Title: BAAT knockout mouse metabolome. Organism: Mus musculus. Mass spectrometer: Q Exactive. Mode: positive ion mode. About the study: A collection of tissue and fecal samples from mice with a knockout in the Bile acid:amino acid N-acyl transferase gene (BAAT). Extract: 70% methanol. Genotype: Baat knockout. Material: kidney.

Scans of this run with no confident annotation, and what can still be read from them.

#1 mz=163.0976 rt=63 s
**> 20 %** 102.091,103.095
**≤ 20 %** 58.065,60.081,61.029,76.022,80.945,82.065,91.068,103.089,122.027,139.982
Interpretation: Composition C8H11N4+; not identified further. This scan alone may not settle the call.

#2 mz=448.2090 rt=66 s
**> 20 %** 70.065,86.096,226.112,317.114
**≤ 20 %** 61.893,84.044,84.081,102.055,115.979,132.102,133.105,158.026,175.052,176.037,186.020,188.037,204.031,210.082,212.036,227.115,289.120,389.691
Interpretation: By mass alone: 132.102 C6H14NO2+, 102.055 C4H8NO2+, 86.096 C5H12N+, 84.081 C5H10N+, 84.044 C4H6NO+, 70.065 C4H8N+. No confident formula. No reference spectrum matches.

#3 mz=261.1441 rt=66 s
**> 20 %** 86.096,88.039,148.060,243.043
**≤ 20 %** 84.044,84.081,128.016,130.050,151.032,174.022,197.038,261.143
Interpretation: Likely Leu-Glu, CC(C)CC(N)C(=O)NC(CCC(=O)O)C(=O)O or a close isomer (C11H20N2O5, [M+H]+). Likely class: Carboxylic acids and derivatives.
Ranked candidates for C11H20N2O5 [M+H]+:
  83% Leu-Glu, CC(C)CC(N)C(=O)NC(CCC(=O)O)C(=O)O
  17% other
Peak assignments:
  261.143 C11H21N2O5+ precursor
  148.060 C5H10NO4+
  130.050 C5H8NO3+
  88.039 C3H6NO2+
  86.096 C5H12N+
  84.081 C5H10N+
  84.044 C4H6NO+

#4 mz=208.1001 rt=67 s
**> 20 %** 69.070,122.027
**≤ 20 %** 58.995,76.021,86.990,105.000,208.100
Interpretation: Likely Felinine, CC(C)(CCO)SCC(N)C(=O)O (C8H17NO3S, [M+H]+).
Ranked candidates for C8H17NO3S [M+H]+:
  73% Felinine, CC(C)(CCO)SCC(N)C(=O)O
  4% 3-sulfanylpentan-1-ol-cysteine, CCC(CCO)SCC(N)C(=O)O
  4% S-(4-hydroxy-3-methylbutan-2-yl)-cysteine, CC(CO)C(C)SCC(N)C(=O)O
  19% other
Peak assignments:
  208.100 C8H18NO3S+ precursor
  122.027 C3H8NO2S+ loss of C5H10O
  105.000 C3H5O2S+
  86.990 C3H3OS+
  76.021 C2H6NS+
  69.070 C5H9+
  58.995 C2H3S+

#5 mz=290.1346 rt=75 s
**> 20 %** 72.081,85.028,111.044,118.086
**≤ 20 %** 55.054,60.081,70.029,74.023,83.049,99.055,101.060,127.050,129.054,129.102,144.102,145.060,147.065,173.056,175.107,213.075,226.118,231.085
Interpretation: Likely formula C11H19N3O6 ([M+H]+, ion C11H20N3O6+). This scan alone may not settle the call.
Ranked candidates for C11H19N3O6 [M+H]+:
  18% CC(=O)NC(C)C(=O)NC(CO)C(=O)NC(C)C(=O)O (in silico)
  82% other
Peak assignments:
  231.085 C10H15O6+ loss of CH5N3
  226.118 C10H16N3O3+ loss of CH2O2 + H2O
  213.075 C10H13O5+ loss of CH7N3O
  175.107 C7H15N2O3+
  173.056 C6H9N2O4+
  147.065 C6H11O4+
  145.060 C5H9N2O3+
  144.102 C7H14NO2+
  129.102 C6H13N2O+
  129.054 C6H9O3+
  127.050 C5H7N2O2+
  118.086 C5H12NO2+
  111.044 C6H7O2+
  101.060 C5H9O2+
  99.055 C4H7N2O+
  85.028 C4H5O2+
  83.049 C5H7O+
  74.023 C2H4NO2+
  72.081 C4H10N+
  70.029 C3H4NO+
  60.081 C3H10N+
  55.054 C4H7+

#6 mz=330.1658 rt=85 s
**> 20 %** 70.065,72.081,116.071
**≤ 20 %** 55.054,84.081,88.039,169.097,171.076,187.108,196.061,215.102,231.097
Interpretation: Likely Val-Asp-Pro, CC(C)C(N)C(=O)NC(CC(=O)O)C(=O)N1CCCC1C(=O)O or a close isomer (C14H23N3O6, [M+H]+).
Ranked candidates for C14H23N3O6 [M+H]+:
  78% Val-Asp-Pro, CC(C)C(N)C(=O)NC(CC(=O)O)C(=O)N1CCCC1C(=O)O
  22% other
Peak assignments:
  231.097 C9H15N2O5+ loss of C5H9NO
  215.102 C9H15N2O4+
  196.061 C9H10NO4+
  187.108 C8H15N2O3+
  171.076 C7H11N2O3+
  116.071 C5H10NO2+
  84.081 C5H10N+
  72.081 C4H10N+
  70.065 C4H8N+
  55.054 C4H7+

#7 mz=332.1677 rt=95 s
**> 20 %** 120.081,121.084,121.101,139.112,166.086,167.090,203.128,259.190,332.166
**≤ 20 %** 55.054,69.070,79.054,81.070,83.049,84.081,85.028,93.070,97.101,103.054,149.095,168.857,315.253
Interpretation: By mass alone: 139.112 C9H15O+, 121.101 C9H13+, 120.081 C8H10N+, 103.054 C8H7+, 97.101 C7H13+, 93.070 C7H9+, 85.028 C4H5O2+, 84.081 C5H10N+, 83.049 C5H7O+, 81.070 C6H9+, 79.054 C6H7+, 69.070 C5H9+. No confident formula. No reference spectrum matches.

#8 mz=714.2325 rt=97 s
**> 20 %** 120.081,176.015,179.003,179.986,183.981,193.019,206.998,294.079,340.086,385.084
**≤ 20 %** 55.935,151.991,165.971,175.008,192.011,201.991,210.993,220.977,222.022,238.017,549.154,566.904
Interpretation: By mass alone: 120.081 C8H10N+. No confident formula. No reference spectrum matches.

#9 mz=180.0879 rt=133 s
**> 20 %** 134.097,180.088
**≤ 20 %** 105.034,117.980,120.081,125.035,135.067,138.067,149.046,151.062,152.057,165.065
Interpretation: Composition C7H10N5O+; not identified further.

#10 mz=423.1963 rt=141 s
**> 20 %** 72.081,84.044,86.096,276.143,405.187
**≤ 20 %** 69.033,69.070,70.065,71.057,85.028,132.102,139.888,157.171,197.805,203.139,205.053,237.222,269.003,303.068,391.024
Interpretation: Likely formula C17H30N2O10 ([M+H]+, ion C17H31N2O10+).
Peak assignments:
  405.187 C17H29N2O9+ loss of H2O
  276.143 C12H22NO6+
  203.139 C9H19N2O3+
  132.102 C6H14NO2+
  86.096 C5H12N+
  85.028 C4H5O2+
  84.044 C4H6NO+
  72.081 C4H10N+
  70.065 C4H8N+
  69.070 C5H9+
  69.033 C4H5O+

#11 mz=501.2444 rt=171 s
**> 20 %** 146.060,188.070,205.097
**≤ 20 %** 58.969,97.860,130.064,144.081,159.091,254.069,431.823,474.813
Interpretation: By mass alone: 159.091 C10H11N2+, 144.081 C10H10N+. Candidate ion formulas, none certain: C23H37N2O10+ (74% of fragment height). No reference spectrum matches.

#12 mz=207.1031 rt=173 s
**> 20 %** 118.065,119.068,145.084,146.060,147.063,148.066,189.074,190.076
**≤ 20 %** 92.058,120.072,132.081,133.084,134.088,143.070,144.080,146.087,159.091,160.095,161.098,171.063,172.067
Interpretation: Ion formula probably C11H13N2O2+. What was isolated is the M+2 isotope of that ion.

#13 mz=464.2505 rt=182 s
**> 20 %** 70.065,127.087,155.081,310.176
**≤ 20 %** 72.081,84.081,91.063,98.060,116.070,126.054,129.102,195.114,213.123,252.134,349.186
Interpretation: Likely NCC(=O)N1CCCC1C(=O)N1CCCC1C(=O)N1CCCC1C(=O)N1CCCC1C(=O)O or a close isomer (C22H33N5O6, [M+H]+).
Ranked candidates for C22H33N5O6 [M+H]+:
  74% NCC(=O)N1CCCC1C(=O)N1CCCC1C(=O)N1CCCC1C(=O)N1CCCC1C(=O)O
  26% other
Peak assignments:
  349.186 C17H25N4O4+
  310.176 C15H24N3O4+
  252.134 C12H18N3O3+
  213.123 C10H17N2O3+
  155.081 C7H11N2O2+
  129.102 C6H13N2O+
  127.087 C6H11N2O+
  126.054 C6H8NO2+
  116.070 C5H10NO2+
  98.060 C5H8NO+
  84.081 C5H10N+
  72.081 C4H10N+
  70.065 C4H8N+

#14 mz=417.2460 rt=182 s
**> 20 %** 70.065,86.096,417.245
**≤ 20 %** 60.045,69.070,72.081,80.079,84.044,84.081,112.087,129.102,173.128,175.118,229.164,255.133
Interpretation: Likely formula C17H32N6O6 ([M+H]+, ion C17H33N6O6+).
Ranked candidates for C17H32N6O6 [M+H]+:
  30% glutamylisoleucylarginine, CCC(C)C(NC(=O)C(N)CCC(=O)O)C(=O)NC(CCCN=C(N)N)C(=O)O
  3% glutamylleucylarginine, CC(C)CC(NC(=O)C(N)CCC(=O)O)C(=O)NC(CCCN=C(N)N)C(=O)O
  67% other
Peak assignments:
  417.245 C17H33N6O6+ precursor
  255.133 C12H19N2O4+
  175.118 C6H15N4O2+
  173.128 C8H17N2O2+
  129.102 C6H13N2O+
  112.087 C5H10N3+
  86.096 C5H12N+
  84.081 C5H10N+
  84.044 C4H6NO+
  72.081 C4H10N+
  70.065 C4H8N+
  69.070 C5H9+
  60.045 C2H6NO+

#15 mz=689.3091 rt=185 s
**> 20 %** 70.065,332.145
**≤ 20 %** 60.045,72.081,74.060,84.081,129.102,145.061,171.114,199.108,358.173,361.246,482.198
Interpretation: By mass alone: 145.061 C5H9N2O3+, 129.102 C6H13N2O+, 84.081 C5H10N+, 74.060 C3H8NO+, 72.081 C4H10N+, 70.065 C4H8N+, 60.045 C2H6NO+. Candidate ion formulas, none certain: C26H49N4O17+ (94% of fragment height); C37H46N4O7P+ (94% of fragment height). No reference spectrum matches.

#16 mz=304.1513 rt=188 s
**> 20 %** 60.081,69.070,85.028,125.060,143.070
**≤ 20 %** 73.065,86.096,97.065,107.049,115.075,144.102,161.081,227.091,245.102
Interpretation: By mass alone: 161.081 C7H13O4+, 144.102 C7H14NO2+, 143.070 C7H11O3+, 125.060 C7H9O2+, 115.075 C6H11O2+, 97.065 C6H9O+, 86.096 C5H12N+, 85.028 C4H5O2+, 69.070 C5H9+, 60.081 C3H10N+. Candidate ion formulas, none certain: C15H23NNaO4+ (94% of fragment height). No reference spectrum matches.

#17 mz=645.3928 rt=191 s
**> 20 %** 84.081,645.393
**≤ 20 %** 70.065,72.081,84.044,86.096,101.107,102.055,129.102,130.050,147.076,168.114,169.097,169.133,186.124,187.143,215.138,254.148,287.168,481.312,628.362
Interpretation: [M+H]+ of C28H52N8O9; a weak lead is CC(NC(=O)C(NC(=O)C(N)CCCCN)C(C)C)C(=O)NC(C(=O)NC(C(=O)NC(CCC(N)=O)C(=O)O)C(C)C)C(C)O or something close to it. Likely class: Carboxylic acids and derivatives.
Peak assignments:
  645.393 C28H53N8O9+ precursor
  187.143 C9H19N2O2+
  186.124 C8H16N3O2+
  147.076 C5H11N2O3+
  130.050 C5H8NO3+
  129.102 C6H13N2O+
  86.096 C5H12N+
  84.081 C5H10N+
  84.044 C4H6NO+
  72.081 C4H10N+
  70.065 C4H8N+

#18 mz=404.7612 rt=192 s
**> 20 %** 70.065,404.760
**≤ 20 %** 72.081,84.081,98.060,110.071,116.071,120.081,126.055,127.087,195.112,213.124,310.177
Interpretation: By mass alone: 127.087 C6H11N2O+, 126.055 C6H8NO2+, 110.071 C5H8N3+, 98.060 C5H8NO+, 84.081 C5H10N+, 70.065 C4H8N+. No confident formula. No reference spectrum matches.

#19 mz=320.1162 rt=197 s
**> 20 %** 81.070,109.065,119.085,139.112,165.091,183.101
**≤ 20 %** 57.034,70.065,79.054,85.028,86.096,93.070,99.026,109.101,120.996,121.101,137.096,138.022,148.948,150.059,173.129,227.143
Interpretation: Candidate ion formulas, none certain: C13H22NO6S+ (87% of fragment height). Under C13H22NO6S+: main product ions: 183.101 C10H15O3+, 165.091 C10H13O2+, 139.112 C9H15O+, 138.022 C3H8NO3S+, 137.096 C9H13O+, 121.101 C9H13+, 120.996 C3H5O3S+, 119.085 C9H11+, 109.101 C8H13+, 109.065 C7H9O+, 99.026 C5H7S+, 93.070 C7H9+, 86.096 C5H12N+, 85.028 C4H5O2+, 81.070 C6H9+, 79.054 C6H7+, 70.065 C4H8N+, 57.034 C3H5O+. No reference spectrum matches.

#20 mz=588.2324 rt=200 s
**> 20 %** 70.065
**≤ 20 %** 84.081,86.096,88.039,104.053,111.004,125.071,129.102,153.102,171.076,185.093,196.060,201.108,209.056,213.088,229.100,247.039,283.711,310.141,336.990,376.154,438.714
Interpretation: By mass alone: 171.076 C7H11N2O3+, 153.102 C8H13N2O+, 129.102 C6H13N2O+, 125.071 C6H9N2O+, 88.039 C3H6NO2+, 86.096 C5H12N+, 84.081 C5H10N+, 70.065 C4H8N+. No confident formula. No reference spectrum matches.

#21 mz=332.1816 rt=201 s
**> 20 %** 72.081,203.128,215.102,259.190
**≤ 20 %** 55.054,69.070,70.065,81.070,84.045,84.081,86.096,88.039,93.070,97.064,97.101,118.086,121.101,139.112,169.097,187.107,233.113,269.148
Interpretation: Likely formula C14H25N3O6 ([M+H]+, ion C14H26N3O6+).
Ranked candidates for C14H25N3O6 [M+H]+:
  18% Val-Asp-Val, CC(C)C(N)C(=O)NC(CC(=O)O)C(=O)NC(C(=O)O)C(C)C
  82% other
Peak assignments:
  233.113 C9H17N2O5+ loss of C5H9NO
  215.102 C9H15N2O4+
  203.128 C10H19O4+
  187.107 C8H15N2O3+
  169.097 C8H13N2O2+
  139.112 C9H15O+
  121.101 C9H13+
  118.086 C5H12NO2+
  97.101 C7H13+
  97.064 C6H9O+
  93.070 C7H9+
  88.039 C3H6NO2+
  86.096 C5H12N+
  84.045 C4H6NO+
  81.070 C6H9+
  72.081 C4H10N+
  70.065 C4H8N+
  69.070 C5H9+
  55.054 C4H7+

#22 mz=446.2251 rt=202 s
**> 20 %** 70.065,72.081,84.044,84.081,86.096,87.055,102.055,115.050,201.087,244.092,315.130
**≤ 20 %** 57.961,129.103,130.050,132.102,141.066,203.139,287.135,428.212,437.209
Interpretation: [M+H]+ of C18H31N5O8; a weak lead is CC(C)CC(NC(=O)C(C)NC(=O)C(CCC(=O)O)NC(=O)CNC(=O)CN)C(=O)O or something close to it.
Ranked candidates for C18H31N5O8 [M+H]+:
  18% CC(C)CC(NC(=O)C(C)NC(=O)C(CCC(=O)O)NC(=O)CNC(=O)CN)C(=O)O
  82% other
Peak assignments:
  428.212 C18H30N5O7+ loss of H2O
  315.130 C12H19N4O6+
  287.135 C11H19N4O5+
  244.092 C9H14N3O5+
  203.139 C9H19N2O3+
  201.087 C8H13N2O4+
  141.066 C6H9N2O2+
  132.102 C6H14NO2+
  130.050 C5H8NO3+
  129.103 C6H13N2O+
  115.050 C4H7N2O2+
  102.055 C4H8NO2+
  87.055 C3H7N2O+
  86.096 C5H12N+
  84.081 C5H10N+
  84.044 C4H6NO+
  72.081 C4H10N+
  70.065 C4H8N+
